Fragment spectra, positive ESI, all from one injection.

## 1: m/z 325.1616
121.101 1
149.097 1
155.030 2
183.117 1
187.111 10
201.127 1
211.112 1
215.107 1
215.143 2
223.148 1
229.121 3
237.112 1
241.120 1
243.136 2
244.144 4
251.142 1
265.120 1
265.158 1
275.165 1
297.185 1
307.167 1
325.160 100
Low-mass fragments fit 121.101 C9H13+. Retention time: 524 s.

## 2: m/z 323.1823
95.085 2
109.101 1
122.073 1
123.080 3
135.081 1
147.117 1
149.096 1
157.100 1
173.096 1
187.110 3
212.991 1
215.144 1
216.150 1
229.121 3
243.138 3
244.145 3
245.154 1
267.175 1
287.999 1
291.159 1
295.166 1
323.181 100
Low-mass fragments fit 157.100 C12H13+, 123.080 C8H11O+, 109.101 C8H13+, 95.085 C7H11+. Retention time: 529 s.

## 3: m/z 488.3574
86.096 1
104.106 41 C5H14NO+
132.101 12 C6H14NO2+
488.358 100 precursor
[M+H]+ of C26H49NO7; probably CCCCCCC=CCCCCCCCC(=O)OCC(O)COC(OCC[N+](C)(C)C)C(=O)[O-] or a near isomer. Retention time: 529 s.
Structure candidates for C26H49NO7 [M+H]+, most likely first: CCCCCCC=CCCCCCCCC(=O)OCC(O)COC(OCC[N+](C)(C)C)C(=O)[O-] 0.77; not listed 0.23

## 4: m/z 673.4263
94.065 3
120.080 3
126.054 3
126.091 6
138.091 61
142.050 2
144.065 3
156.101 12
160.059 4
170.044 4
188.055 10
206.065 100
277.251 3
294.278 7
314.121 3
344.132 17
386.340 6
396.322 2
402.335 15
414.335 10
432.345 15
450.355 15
Low-mass fragments fit 156.101 C8H14NO2+, 138.091 C8H12NO+, 126.091 C7H12NO+. Retention time: 548 s.

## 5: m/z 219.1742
133.101 1 C10H13+ loss of C5H10O
135.080 1 C9H11O+ loss of C6H12
145.101 2 C11H13+ loss of C4H10O
149.096 1 C10H13O+ loss of C5H10
149.132 1 C11H17+ loss of C4H6O
159.080 1
159.116 3 C12H15+ loss of C3H8O
163.111 1 C11H15O+ loss of C4H8
173.095 2
173.131 2 C13H17+ loss of C2H6O
177.090 2
177.127 1 C12H17O+ loss of C3H6
191.106 2
191.142 2 C13H19O+ loss of C2H4
200.947 1
201.054 1
201.090 1
201.126 3
201.163 1 C15H21+ loss of H2O
203.142 2 C14H19O+ loss of CH4
204.091 1
219.173 100 precursor
Ion formula C15H23O+; adduct and structure open. Retention time: 585 s.

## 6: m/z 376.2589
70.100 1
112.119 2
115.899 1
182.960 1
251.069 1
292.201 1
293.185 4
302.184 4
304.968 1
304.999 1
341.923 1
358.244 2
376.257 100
[M+H]+ of C21H33N3O3; best candidate, uncertain: CC(C)(C)C(=O)Nc1cc(NC(=O)C(C)(C)C)cc(NC(=O)C(C)(C)C)c1. Retention time: 603 s.

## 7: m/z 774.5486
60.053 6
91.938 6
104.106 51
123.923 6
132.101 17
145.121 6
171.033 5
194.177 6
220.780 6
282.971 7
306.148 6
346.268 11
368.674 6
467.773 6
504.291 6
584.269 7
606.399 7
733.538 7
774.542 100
Low-mass fragments fit 145.121 C8H17O2+, 104.106 C5H14NO+. Possible markers: 104.106 (choline). Retention time: 716 s.

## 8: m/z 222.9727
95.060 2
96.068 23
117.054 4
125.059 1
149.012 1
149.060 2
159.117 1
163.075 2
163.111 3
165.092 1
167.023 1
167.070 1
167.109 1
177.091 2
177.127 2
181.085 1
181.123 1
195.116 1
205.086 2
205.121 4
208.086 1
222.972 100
Unknown. Retention time: 882 s.

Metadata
Source given for the study: environmental samples
Instrument: LTQ Orbitrap Elite
Method: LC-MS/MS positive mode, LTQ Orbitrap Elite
Latitude and longitude as deposited: 32.87 N, 117.26 W
Extract: PPL solid-phase extraction
Setting: pier ocean water
Material: seawater or river water
Dataset: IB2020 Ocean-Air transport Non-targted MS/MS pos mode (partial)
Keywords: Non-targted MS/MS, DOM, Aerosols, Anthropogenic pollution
